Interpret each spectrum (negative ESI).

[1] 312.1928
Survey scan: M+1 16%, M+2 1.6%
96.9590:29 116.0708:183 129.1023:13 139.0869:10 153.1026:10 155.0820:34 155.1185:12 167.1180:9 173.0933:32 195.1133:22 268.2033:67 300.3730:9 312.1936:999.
Neutral losses: CO2 to 268.2033. Small ions: 173.0933 C7H13N2O3-. Retention 204 s.

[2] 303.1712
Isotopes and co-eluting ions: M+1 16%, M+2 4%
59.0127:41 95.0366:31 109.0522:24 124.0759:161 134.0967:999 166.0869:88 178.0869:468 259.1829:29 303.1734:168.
Best ion formula, uncertain: C17H23N2O3-. Another ion of the same compound would help confirm this. Retention 208 s.

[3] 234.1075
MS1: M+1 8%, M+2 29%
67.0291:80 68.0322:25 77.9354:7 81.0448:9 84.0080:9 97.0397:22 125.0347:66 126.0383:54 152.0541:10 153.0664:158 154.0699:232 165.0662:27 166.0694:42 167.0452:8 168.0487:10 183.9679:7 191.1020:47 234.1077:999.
Best ion formula, uncertain: C11H13N4O2-. What was isolated is the M+1 isotope of that ion. Retention 270 s.

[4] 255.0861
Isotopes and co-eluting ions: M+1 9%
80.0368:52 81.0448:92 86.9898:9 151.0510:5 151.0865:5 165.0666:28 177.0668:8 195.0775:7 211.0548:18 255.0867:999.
The ion is C11H12N4NaO2-. Another ion of the same compound would help confirm this. Retention 286 s.

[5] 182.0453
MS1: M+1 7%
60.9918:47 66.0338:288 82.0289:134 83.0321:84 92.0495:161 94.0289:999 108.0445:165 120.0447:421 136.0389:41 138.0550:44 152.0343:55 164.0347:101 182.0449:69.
Neutral losses: H2O to 164.0347, C2H2O3 to 108.0445. Retention 358 s.

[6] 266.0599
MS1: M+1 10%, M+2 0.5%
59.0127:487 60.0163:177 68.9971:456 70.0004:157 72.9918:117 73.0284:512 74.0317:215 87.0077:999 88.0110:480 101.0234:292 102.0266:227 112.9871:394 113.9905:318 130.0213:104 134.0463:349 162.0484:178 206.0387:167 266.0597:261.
Best ion formula, uncertain: C9H13O9-. What was isolated is the M+1 isotope of that ion. Retention 496 s.

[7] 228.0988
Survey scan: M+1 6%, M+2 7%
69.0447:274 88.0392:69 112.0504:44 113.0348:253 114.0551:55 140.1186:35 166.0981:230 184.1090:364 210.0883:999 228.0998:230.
Neutral losses: H2O to 210.0883, CO2 to 184.1090. Tentative formulas, best first: C9H14N3O4- 0.87. Top candidate: [M-H]- of C9H15N3O4. Under C9H14N3O4-: fragments: 210.0883 C9H12N3O3-, 184.1090 C8H14N3O2-, 166.0981 C8H12N3O-. Retention 496 s.

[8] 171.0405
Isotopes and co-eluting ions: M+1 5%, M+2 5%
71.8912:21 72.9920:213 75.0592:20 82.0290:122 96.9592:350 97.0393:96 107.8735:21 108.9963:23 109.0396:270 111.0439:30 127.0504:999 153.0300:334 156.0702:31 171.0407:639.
Neutral losses: H2O to 153.0300, CO2 to 127.0504. Retention 565 s.

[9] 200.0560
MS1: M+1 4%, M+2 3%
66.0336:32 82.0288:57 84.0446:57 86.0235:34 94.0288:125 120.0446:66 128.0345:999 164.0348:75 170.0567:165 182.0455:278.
Neutral losses: H2O to 182.0455. Small ions: 170.0567 C6H8N3O3-. Retention 565 s.

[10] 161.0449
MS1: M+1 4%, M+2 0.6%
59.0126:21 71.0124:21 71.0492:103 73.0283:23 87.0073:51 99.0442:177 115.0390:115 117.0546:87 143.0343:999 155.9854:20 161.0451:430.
Best ion formula, uncertain: C6H9O5-. The call may need more than this one scan. Retention 711 s.

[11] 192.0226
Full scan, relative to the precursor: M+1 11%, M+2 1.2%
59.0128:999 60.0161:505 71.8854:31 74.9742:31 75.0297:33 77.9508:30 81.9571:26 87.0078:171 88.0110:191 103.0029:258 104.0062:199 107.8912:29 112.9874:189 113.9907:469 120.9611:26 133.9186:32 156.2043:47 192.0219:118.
Best ion formula, uncertain: C6H7O7-. What was isolated is the M+1 isotope of that ion. Retention 750 s.

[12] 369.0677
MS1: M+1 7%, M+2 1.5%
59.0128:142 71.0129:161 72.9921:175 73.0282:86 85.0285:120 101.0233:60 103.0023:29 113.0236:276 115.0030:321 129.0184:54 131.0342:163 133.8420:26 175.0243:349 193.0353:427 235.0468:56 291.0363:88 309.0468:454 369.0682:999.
Neutral losses: C2H4O2 to 309.0468, C6H8O6 to 193.0353. Retention 878 s.

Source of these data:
Organism: Homo sapiens
MS platform: Thermo Q Exactive HF hybrid Orbitrap
Sample: material: feces; time: infancy; clinical group: not peanut allergic (tolerant); chromatography: HILIC; SeQuant ZIC-pHILIC (150 x 2.1 mm,5um); allergic infant: Tolerant infant
Project: Stool global metabolite levels in peanut allergy (Part 2)
Repository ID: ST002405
